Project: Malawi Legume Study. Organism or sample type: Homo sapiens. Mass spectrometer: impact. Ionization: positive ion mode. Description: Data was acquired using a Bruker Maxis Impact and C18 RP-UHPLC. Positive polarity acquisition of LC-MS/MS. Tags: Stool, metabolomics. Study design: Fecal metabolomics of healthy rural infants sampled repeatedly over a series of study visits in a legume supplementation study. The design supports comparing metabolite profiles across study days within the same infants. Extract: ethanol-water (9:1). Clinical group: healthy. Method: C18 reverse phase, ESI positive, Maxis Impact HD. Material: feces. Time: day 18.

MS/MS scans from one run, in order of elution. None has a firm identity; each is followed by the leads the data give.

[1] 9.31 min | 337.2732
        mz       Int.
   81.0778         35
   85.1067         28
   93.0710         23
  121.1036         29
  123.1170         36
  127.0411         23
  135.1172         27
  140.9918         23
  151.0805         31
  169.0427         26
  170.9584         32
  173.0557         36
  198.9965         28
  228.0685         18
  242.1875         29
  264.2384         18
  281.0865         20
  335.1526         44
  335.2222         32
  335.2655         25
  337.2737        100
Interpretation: Best ion formula, uncertain: C21H37O3+. This scan alone may not settle the call.

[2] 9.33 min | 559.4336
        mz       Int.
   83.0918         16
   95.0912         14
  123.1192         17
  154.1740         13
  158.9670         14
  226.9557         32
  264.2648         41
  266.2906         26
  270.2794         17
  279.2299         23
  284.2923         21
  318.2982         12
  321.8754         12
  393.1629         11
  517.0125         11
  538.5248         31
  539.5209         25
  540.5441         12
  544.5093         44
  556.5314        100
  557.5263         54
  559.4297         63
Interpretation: Unassigned.

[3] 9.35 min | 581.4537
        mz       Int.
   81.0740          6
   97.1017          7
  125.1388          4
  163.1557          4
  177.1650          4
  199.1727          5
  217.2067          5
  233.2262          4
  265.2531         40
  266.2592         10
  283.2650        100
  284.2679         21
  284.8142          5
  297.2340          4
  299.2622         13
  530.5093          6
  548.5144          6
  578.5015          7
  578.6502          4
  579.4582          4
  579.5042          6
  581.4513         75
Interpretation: Best ion formula, uncertain: C38H61O4+. This scan alone may not settle the call.
Peak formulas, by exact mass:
  97.1017 C7H13+
  177.1650 C13H21+
  233.2262 C17H29+
  265.2531 C18H33O+
  283.2650 C18H35O2+
  581.4513 C38H61O4+ precursor

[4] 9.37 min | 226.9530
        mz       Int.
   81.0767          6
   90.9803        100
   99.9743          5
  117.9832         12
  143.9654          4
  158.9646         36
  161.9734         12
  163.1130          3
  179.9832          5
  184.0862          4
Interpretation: Reads as inorganic or metal-containing ion.

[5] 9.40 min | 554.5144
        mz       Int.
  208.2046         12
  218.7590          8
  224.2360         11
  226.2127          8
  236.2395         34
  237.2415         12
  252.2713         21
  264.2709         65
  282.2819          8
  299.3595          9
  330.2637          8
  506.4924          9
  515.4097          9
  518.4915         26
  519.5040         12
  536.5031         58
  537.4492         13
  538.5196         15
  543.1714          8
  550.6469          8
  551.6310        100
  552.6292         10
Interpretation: Composition C34H68NO4+; not identified further. Class: Sphingolipids.
Peak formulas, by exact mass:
  208.2046 C14H26N+
  224.2360 C15H30N+
  236.2395 C16H30N+
  264.2709 C18H34N+
  330.2637 C18H36NO4+
  506.4924 C33H64NO2+ (CH4O2 lost)
  518.4915 C34H64NO2+ (2 H2O lost)
  536.5031 C34H66NO3+ (H2O lost)

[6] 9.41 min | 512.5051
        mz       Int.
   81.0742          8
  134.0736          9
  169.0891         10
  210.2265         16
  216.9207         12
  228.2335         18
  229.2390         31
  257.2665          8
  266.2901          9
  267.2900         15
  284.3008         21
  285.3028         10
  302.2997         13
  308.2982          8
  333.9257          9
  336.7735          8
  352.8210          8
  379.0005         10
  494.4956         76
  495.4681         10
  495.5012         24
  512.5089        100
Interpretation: Likely formula C32H65NO3 ([M+H]+, ion C32H66NO3+).

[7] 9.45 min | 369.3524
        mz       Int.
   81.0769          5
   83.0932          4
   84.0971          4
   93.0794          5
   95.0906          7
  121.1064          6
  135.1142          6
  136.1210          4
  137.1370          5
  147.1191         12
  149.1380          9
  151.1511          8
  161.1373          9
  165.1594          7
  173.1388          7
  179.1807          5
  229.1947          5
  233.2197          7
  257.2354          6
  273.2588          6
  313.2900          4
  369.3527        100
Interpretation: Composition C27H45+; not identified further. This scan alone may not settle the call.

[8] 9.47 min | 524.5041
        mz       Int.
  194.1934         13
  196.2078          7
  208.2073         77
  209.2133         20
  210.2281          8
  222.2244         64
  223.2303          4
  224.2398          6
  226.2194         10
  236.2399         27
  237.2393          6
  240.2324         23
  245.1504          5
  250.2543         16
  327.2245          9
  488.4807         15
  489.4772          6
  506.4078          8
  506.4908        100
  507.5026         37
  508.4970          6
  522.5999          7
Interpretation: Composition C33H66NO3+; not identified further. This scan alone may not settle the call.
Peak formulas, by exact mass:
  196.2078 C13H26N+
  208.2073 C14H26N+
  240.2324 C15H30NO+
  250.2543 C17H32N+
  488.4807 C33H62NO+ (2 H2O lost)
  506.4908 C33H64NO2+ (H2O lost)
